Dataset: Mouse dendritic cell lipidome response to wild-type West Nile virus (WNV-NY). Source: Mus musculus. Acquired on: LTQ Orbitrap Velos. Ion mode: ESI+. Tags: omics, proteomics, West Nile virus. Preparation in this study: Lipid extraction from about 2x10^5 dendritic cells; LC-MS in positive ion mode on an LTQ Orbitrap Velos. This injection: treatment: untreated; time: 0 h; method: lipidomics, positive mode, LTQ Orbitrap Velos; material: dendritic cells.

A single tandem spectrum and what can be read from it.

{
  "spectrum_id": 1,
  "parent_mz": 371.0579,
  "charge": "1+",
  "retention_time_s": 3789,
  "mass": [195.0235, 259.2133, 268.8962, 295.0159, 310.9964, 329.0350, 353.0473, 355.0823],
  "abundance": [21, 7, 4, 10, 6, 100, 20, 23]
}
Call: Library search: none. Candidate ion formulas, none certain: C14H15N2O8S+ (53% of fragment height); C14H12FN2O9+ (53% of fragment height); C12H16N2NaO8S+ (58% of fragment height). Losses from the precursor: H2O to 353.0473, C6H8O6 to 195.0235.
